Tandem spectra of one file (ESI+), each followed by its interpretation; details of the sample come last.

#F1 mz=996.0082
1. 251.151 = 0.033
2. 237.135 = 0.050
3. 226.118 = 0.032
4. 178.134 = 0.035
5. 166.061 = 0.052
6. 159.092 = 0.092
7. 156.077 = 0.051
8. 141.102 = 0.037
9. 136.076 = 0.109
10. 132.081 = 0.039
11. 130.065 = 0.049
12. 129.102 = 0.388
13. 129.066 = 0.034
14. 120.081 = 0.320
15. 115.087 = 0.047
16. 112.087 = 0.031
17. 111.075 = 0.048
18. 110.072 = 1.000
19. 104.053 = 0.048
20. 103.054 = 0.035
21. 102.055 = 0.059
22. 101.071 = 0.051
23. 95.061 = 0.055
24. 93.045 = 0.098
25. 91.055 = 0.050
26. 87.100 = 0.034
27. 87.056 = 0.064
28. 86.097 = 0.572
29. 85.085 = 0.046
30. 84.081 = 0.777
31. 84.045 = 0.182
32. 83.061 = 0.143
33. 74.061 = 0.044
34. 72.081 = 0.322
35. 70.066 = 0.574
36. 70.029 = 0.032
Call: Small ions: 159.092 C10H11N2+, 156.077 C6H10N3O2+, 120.081 C8H10N+, 110.072 C5H8N3+, 102.055 C4H8NO2+, 101.071 C4H9N2O+, 95.061 C5H7N2+, 93.045 C5H5N2+, 87.056 C3H7N2O+, 86.097 C5H12N+, 84.081 C5H10N+, 84.045 C4H6NO+, 83.061 C4H7N2+, 72.081 C4H10N+, 70.066 C4H8N+. tR 147 s.

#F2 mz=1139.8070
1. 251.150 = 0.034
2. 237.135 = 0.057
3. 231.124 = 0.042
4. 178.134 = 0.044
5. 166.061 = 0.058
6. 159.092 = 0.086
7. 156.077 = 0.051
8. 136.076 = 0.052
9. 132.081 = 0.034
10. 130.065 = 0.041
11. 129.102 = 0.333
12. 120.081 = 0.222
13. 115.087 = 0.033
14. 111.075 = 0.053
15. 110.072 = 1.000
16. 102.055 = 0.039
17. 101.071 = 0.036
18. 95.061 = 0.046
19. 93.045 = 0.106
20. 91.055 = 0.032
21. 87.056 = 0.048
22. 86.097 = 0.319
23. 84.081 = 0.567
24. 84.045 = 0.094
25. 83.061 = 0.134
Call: Small ions: 159.092 C10H11N2+, 156.077 C6H10N3O2+, 120.081 C8H10N+, 110.072 C5H8N3+, 93.045 C5H5N2+, 86.097 C5H12N+, 84.081 C5H10N+, 84.045 C4H6NO+, 83.061 C4H7N2+. tR 149 s.

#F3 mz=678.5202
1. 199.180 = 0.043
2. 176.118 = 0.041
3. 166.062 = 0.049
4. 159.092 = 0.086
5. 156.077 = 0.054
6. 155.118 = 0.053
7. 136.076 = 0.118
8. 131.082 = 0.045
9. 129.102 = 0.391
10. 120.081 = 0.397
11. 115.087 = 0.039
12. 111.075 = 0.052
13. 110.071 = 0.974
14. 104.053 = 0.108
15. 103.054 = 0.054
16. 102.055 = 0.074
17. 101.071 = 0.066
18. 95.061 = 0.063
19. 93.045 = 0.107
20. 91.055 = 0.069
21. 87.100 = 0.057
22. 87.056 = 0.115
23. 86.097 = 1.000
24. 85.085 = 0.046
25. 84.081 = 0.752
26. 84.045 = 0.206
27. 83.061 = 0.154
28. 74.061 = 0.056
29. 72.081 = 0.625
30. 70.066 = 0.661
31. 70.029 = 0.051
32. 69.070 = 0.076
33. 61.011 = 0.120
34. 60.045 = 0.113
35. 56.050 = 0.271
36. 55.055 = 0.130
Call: Small ions: 159.092 C10H11N2+, 156.077 C6H10N3O2+, 120.081 C8H10N+, 110.071 C5H8N3+, 103.054 C8H7+, 102.055 C4H8NO2+, 101.071 C4H9N2O+, 95.061 C5H7N2+, 93.045 C5H5N2+, 91.055 C7H7+, 87.056 C3H7N2O+, 86.097 C5H12N+, 84.081 C5H10N+, 84.045 C4H6NO+, 83.061 C4H7N2+, 74.061 C3H8NO+, 72.081 C4H10N+, 70.066 C4H8N+, 70.029 C3H4NO+, 69.070 C5H9+, 60.045 C2H6NO+, 56.050 C3H6N+, 55.055 C4H7+. tR 150 s.

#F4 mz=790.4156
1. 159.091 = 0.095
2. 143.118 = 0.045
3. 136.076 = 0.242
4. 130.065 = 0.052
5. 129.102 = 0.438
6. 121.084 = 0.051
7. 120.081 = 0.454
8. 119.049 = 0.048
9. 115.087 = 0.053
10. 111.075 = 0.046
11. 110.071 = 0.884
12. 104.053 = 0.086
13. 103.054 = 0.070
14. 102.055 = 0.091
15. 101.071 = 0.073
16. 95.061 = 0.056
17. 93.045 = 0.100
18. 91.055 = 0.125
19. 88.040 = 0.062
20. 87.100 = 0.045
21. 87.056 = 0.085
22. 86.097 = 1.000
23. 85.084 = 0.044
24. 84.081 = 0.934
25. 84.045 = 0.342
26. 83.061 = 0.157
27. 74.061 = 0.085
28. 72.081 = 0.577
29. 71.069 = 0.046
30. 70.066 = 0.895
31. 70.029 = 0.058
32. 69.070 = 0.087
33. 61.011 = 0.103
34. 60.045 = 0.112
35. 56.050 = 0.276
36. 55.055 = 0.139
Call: Small ions: 159.091 C10H11N2+, 130.065 C9H8N+, 120.081 C8H10N+, 115.087 C5H11N2O+, 110.071 C5H8N3+, 103.054 C8H7+, 102.055 C4H8NO2+, 101.071 C4H9N2O+, 95.061 C5H7N2+, 93.045 C5H5N2+, 91.055 C7H7+, 88.040 C3H6NO2+, 87.056 C3H7N2O+, 86.097 C5H12N+, 84.081 C5H10N+, 84.045 C4H6NO+, 83.061 C4H7N2+, 74.061 C3H8NO+, 72.081 C4H10N+, 70.066 C4H8N+, 70.029 C3H4NO+, 69.070 C5H9+, 60.045 C2H6NO+, 56.050 C3H6N+, 55.055 C4H7+. tR 150 s.

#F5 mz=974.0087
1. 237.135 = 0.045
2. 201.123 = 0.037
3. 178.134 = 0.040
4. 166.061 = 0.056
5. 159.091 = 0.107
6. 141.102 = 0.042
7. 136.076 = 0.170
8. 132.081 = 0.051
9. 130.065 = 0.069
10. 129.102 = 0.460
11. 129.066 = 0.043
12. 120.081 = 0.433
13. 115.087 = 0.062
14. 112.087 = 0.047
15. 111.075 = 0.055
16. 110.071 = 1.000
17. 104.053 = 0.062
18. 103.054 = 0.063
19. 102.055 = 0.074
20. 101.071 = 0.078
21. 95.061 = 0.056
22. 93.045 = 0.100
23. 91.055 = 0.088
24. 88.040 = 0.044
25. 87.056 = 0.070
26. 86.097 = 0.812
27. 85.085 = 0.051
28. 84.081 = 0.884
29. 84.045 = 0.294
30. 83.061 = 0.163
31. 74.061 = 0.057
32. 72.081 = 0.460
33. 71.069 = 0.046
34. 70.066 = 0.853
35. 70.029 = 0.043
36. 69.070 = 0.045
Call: Small ions: 159.091 C10H11N2+, 132.081 C9H10N+, 130.065 C9H8N+, 120.081 C8H10N+, 115.087 C5H11N2O+, 110.071 C5H8N3+, 103.054 C8H7+, 102.055 C4H8NO2+, 101.071 C4H9N2O+, 95.061 C5H7N2+, 93.045 C5H5N2+, 91.055 C7H7+, 87.056 C3H7N2O+, 86.097 C5H12N+, 84.081 C5H10N+, 84.045 C4H6NO+, 83.061 C4H7N2+, 74.061 C3H8NO+, 72.081 C4H10N+, 70.066 C4H8N+. tR 151 s.

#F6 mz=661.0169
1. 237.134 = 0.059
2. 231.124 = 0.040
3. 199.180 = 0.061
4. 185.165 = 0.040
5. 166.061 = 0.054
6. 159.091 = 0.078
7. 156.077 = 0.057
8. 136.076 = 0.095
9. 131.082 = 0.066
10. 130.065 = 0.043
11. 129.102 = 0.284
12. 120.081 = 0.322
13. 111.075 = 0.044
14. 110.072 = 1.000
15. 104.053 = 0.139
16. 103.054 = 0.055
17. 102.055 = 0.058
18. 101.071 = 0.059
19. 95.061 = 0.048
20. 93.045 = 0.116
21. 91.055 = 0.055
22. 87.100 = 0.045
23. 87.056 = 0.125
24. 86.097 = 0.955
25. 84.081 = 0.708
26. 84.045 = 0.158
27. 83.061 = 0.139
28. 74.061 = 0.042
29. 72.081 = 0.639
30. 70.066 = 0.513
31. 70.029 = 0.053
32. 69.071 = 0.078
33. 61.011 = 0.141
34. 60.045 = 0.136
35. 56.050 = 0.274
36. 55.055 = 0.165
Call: Small ions: 159.091 C10H11N2+, 156.077 C6H10N3O2+, 131.082 C5H11N2O2+, 120.081 C8H10N+, 110.072 C5H8N3+, 103.054 C8H7+, 102.055 C4H8NO2+, 101.071 C4H9N2O+, 93.045 C5H5N2+, 91.055 C7H7+, 87.056 C3H7N2O+, 86.097 C5H12N+, 84.081 C5H10N+, 84.045 C4H6NO+, 83.061 C4H7N2+, 72.081 C4H10N+, 70.066 C4H8N+, 70.029 C3H4NO+, 69.071 C5H9+, 60.045 C2H6NO+, 56.050 C3H6N+, 55.055 C4H7+. tR 151 s.

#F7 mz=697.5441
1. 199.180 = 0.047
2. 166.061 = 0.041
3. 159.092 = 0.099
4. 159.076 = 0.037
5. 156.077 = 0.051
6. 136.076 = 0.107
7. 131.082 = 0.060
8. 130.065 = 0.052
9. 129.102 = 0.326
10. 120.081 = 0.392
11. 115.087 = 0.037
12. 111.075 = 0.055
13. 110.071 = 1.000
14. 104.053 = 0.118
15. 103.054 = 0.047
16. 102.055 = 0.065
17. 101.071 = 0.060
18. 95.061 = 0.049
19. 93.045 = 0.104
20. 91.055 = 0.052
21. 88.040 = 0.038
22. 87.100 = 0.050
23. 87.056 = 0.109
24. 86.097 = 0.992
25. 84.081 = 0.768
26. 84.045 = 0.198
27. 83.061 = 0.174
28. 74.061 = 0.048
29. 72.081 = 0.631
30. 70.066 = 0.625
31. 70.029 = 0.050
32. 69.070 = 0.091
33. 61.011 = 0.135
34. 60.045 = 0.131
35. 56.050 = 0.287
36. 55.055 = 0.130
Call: Small ions: 159.092 C10H11N2+, 156.077 C6H10N3O2+, 131.082 C5H11N2O2+, 130.065 C9H8N+, 120.081 C8H10N+, 110.071 C5H8N3+, 102.055 C4H8NO2+, 101.071 C4H9N2O+, 93.045 C5H5N2+, 91.055 C7H7+, 87.056 C3H7N2O+, 86.097 C5H12N+, 84.081 C5H10N+, 84.045 C4H6NO+, 83.061 C4H7N2+, 72.081 C4H10N+, 70.066 C4H8N+, 69.070 C5H9+, 60.045 C2H6NO+, 56.050 C3H6N+, 55.055 C4H7+. tR 152 s.

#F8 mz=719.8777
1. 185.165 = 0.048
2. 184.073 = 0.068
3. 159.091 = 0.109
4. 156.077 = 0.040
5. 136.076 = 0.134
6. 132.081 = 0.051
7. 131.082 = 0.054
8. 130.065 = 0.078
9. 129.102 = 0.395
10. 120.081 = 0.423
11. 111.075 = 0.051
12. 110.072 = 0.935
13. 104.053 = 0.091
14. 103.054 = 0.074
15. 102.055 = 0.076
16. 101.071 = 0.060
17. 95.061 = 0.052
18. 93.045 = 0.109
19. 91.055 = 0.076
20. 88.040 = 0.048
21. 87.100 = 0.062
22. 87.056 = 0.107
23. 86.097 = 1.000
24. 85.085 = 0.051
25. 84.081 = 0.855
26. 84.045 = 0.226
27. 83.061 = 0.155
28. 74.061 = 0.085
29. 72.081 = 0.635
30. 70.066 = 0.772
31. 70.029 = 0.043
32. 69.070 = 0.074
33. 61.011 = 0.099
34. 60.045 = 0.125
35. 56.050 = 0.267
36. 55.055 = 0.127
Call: Small ions: 159.091 C10H11N2+, 132.081 C9H10N+, 131.082 C5H11N2O2+, 130.065 C9H8N+, 120.081 C8H10N+, 110.072 C5H8N3+, 103.054 C8H7+, 102.055 C4H8NO2+, 101.071 C4H9N2O+, 95.061 C5H7N2+, 93.045 C5H5N2+, 91.055 C7H7+, 87.056 C3H7N2O+, 86.097 C5H12N+, 84.081 C5H10N+, 84.045 C4H6NO+, 83.061 C4H7N2+, 74.061 C3H8NO+, 72.081 C4H10N+, 70.066 C4H8N+, 69.070 C5H9+, 60.045 C2H6NO+, 56.050 C3H6N+, 55.055 C4H7+. tR 152 s.

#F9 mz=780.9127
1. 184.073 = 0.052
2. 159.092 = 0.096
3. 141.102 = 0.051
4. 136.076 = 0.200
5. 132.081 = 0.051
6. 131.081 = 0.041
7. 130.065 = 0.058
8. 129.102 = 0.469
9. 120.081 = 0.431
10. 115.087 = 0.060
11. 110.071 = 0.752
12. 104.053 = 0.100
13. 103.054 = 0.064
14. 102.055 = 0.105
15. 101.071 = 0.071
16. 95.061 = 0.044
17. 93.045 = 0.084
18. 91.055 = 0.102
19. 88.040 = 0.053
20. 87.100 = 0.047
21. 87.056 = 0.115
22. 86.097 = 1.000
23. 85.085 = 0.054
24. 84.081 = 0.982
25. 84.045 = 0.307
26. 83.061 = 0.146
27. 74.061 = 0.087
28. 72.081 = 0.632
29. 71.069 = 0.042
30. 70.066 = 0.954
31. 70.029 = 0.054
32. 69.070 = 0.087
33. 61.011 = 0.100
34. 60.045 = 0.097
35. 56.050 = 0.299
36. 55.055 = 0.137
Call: Small ions: 159.092 C10H11N2+, 132.081 C9H10N+, 130.065 C9H8N+, 120.081 C8H10N+, 115.087 C5H11N2O+, 110.071 C5H8N3+, 103.054 C8H7+, 102.055 C4H8NO2+, 101.071 C4H9N2O+, 93.045 C5H5N2+, 91.055 C7H7+, 88.040 C3H6NO2+, 87.056 C3H7N2O+, 86.097 C5H12N+, 84.081 C5H10N+, 84.045 C4H6NO+, 83.061 C4H7N2+, 74.061 C3H8NO+, 72.081 C4H10N+, 70.066 C4H8N+, 70.029 C3H4NO+, 69.070 C5H9+, 60.045 C2H6NO+, 56.050 C3H6N+, 55.055 C4H7+. tR 153 s.

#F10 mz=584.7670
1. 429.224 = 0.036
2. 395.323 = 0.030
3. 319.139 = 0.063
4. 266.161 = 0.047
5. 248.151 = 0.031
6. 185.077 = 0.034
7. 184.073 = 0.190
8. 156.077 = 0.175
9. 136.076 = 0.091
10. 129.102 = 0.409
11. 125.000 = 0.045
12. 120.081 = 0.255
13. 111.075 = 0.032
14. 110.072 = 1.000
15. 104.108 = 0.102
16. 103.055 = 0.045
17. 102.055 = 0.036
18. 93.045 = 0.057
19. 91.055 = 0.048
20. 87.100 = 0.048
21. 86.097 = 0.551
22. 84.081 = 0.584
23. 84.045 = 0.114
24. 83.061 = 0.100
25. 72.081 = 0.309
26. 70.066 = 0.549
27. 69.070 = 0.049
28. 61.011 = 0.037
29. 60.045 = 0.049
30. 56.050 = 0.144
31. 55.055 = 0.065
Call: Small ions: 156.077 C6H10N3O2+, 136.076 C8H10NO+, 120.081 C8H10N+, 110.072 C5H8N3+, 104.108 C5H14NO+, 93.045 C5H5N2+, 86.097 C5H12N+, 84.081 C5H10N+, 84.045 C4H6NO+, 83.061 C4H7N2+, 72.081 C4H10N+, 70.066 C4H8N+, 56.050 C3H6N+, 55.055 C4H7+. tR 154 s.

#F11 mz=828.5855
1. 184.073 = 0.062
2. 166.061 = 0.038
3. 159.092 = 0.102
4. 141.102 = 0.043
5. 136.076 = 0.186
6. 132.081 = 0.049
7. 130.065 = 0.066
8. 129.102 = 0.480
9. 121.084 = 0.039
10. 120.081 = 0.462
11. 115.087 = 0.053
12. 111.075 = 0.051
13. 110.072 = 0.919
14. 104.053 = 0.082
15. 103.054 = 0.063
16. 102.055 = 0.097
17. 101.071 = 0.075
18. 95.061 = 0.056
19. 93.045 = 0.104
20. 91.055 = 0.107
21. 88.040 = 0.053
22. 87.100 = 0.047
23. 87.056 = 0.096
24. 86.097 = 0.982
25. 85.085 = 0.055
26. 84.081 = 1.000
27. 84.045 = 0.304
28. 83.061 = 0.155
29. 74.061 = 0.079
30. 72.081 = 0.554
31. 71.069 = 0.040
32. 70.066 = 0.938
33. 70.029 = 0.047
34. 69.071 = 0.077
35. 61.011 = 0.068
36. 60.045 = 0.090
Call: Small ions: 159.092 C10H11N2+, 130.065 C9H8N+, 120.081 C8H10N+, 115.087 C5H11N2O+, 110.072 C5H8N3+, 103.054 C8H7+, 102.055 C4H8NO2+, 101.071 C4H9N2O+, 95.061 C5H7N2+, 93.045 C5H5N2+, 91.055 C7H7+, 88.040 C3H6NO2+, 87.056 C3H7N2O+, 86.097 C5H12N+, 84.081 C5H10N+, 84.045 C4H6NO+, 83.061 C4H7N2+, 74.061 C3H8NO+, 72.081 C4H10N+, 70.066 C4H8N+, 69.071 C5H9+, 60.045 C2H6NO+. tR 154 s.

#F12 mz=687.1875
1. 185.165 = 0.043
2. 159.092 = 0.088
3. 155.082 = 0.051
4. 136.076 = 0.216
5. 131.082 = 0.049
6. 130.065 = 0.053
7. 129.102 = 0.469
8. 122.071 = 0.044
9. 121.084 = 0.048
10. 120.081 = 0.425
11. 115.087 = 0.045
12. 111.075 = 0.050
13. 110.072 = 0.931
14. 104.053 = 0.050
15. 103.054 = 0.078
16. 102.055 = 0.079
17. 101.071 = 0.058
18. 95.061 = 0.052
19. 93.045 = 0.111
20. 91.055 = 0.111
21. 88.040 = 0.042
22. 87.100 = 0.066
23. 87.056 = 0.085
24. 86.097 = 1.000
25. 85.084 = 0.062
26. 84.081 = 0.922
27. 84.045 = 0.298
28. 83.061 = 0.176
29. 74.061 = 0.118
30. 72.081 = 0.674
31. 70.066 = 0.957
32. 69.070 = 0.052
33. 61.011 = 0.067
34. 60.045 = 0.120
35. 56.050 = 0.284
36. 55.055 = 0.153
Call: Small ions: 159.092 C10H11N2+, 130.065 C9H8N+, 120.081 C8H10N+, 110.072 C5H8N3+, 103.054 C8H7+, 102.055 C4H8NO2+, 101.071 C4H9N2O+, 95.061 C5H7N2+, 93.045 C5H5N2+, 91.055 C7H7+, 87.056 C3H7N2O+, 86.097 C5H12N+, 84.081 C5H10N+, 84.045 C4H6NO+, 83.061 C4H7N2+, 74.061 C3H8NO+, 72.081 C4H10N+, 70.066 C4H8N+, 69.070 C5H9+, 60.045 C2H6NO+, 56.050 C3H6N+, 55.055 C4H7+. tR 155 s.

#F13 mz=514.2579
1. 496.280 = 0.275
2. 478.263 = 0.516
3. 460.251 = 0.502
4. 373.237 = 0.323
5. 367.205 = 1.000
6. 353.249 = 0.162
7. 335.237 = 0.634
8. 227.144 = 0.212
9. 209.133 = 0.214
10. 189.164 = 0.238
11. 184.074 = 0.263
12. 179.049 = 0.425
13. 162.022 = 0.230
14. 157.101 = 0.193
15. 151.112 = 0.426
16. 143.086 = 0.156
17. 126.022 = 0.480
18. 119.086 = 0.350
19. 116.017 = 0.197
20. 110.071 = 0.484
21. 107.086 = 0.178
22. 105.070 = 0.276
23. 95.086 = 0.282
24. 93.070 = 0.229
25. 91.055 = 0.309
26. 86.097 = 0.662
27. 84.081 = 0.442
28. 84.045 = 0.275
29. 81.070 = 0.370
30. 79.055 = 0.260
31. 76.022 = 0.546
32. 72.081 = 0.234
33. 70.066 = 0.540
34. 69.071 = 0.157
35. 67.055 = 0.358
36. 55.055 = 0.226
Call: Small ions: 157.101 C12H13+, 143.086 C11H11+, 119.086 C9H11+, 110.071 C5H8N3+, 107.086 C8H11+, 105.070 C8H9+, 95.086 C7H11+, 93.070 C7H9+, 91.055 C7H7+, 86.097 C5H12N+, 84.081 C5H10N+, 84.045 C4H6NO+, 81.070 C6H9+, 79.055 C6H7+, 72.081 C4H10N+, 70.066 C4H8N+, 69.071 C5H9+, 67.055 C5H7+, 55.055 C4H7+. tR 159 s.

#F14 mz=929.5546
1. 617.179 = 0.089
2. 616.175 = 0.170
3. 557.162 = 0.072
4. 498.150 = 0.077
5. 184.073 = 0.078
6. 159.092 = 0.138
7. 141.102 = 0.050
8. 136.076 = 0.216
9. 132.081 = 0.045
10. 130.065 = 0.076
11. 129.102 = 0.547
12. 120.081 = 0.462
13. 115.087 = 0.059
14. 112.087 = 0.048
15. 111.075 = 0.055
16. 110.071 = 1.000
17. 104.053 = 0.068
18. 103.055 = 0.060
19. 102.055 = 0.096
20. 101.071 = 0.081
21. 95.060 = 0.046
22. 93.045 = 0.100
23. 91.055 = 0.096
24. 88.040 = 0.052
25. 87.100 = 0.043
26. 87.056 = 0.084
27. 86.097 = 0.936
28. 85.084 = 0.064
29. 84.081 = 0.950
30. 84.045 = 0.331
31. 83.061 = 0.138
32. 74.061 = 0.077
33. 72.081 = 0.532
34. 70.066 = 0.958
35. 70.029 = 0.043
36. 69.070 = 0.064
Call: Probably LPE 16:0, C21H44NO7P, as [2M+Na]+. Another ion of the same compound would help confirm this. (p = 0.74). tR 164 s.
Peak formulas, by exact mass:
  141.102: C7H13N2O+
  136.076: C8H10NO+
  132.081: C9H10N+
  130.065: C9H8N+
  129.102: C6H13N2O+
  120.081: C8H10N+
  115.087: C5H11N2O+
  103.055: C8H7+
  102.055: C4H8NO2+
  101.071: C4H9N2O+
  95.060: C5H7N2+
  93.045: C5H5N2+
  91.055: C7H7+
  88.040: C3H6NO2+
  87.056: C3H7N2O+
  86.097: C5H12N+
  84.081: C5H10N+
  84.045: C4H6NO+
  83.061: C4H7N2+
  74.061: C3H8NO+
  72.081: C4H10N+
  70.066: C4H8N+
  70.029: C3H4NO+
  69.070: C5H9+

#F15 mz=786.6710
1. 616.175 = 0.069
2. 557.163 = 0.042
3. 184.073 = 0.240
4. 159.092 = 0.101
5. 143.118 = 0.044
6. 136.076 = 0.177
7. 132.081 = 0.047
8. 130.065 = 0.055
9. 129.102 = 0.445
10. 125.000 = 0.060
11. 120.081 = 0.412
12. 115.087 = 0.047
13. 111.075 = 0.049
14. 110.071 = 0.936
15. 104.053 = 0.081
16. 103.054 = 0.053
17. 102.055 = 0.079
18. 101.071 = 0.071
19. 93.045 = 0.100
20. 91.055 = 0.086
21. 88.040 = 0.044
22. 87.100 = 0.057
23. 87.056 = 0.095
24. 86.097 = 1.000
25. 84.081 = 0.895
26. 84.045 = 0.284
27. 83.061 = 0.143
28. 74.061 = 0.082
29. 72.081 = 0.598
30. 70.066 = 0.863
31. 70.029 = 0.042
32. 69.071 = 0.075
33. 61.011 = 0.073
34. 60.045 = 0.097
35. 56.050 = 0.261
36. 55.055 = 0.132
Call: Small ions: 159.092 C10H11N2+, 130.065 C9H8N+, 120.081 C8H10N+, 110.071 C5H8N3+, 103.054 C8H7+, 102.055 C4H8NO2+, 101.071 C4H9N2O+, 93.045 C5H5N2+, 91.055 C7H7+, 87.056 C3H7N2O+, 86.097 C5H12N+, 84.081 C5H10N+, 84.045 C4H6NO+, 83.061 C4H7N2+, 74.061 C3H8NO+, 72.081 C4H10N+, 70.066 C4H8N+, 69.071 C5H9+, 60.045 C2H6NO+, 56.050 C3H6N+, 55.055 C4H7+. tR 165 s.

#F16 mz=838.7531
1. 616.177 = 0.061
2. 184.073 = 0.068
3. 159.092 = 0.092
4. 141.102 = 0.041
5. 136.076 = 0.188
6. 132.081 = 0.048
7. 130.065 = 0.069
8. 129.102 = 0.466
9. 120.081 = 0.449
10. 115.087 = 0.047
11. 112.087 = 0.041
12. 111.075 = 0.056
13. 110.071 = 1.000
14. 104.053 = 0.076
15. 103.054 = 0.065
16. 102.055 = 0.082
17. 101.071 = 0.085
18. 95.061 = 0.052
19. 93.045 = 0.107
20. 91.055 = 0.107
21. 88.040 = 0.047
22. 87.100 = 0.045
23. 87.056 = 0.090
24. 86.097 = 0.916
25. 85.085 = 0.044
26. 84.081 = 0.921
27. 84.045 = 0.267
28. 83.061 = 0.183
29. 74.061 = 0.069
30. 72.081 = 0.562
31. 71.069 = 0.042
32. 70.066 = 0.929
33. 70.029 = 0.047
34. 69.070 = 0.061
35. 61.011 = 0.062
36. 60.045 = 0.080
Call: Small ions: 159.092 C10H11N2+, 136.076 C8H10NO+, 130.065 C9H8N+, 120.081 C8H10N+, 110.071 C5H8N3+, 103.054 C8H7+, 102.055 C4H8NO2+, 101.071 C4H9N2O+, 95.061 C5H7N2+, 93.045 C5H5N2+, 91.055 C7H7+, 87.056 C3H7N2O+, 86.097 C5H12N+, 84.081 C5H10N+, 84.045 C4H6NO+, 83.061 C4H7N2+, 74.061 C3H8NO+, 72.081 C4H10N+, 70.066 C4H8N+, 69.070 C5H9+, 60.045 C2H6NO+. tR 166 s.

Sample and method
Sample origin: Golden Syrian hamster
Instrument: Q Exactive Plus
Study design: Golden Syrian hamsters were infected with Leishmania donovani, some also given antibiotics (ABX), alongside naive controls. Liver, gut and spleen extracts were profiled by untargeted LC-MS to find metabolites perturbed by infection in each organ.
Treatment: antibiotics
Method: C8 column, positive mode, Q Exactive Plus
Material: spleen
Health: infected with Leishmania donovani
Title: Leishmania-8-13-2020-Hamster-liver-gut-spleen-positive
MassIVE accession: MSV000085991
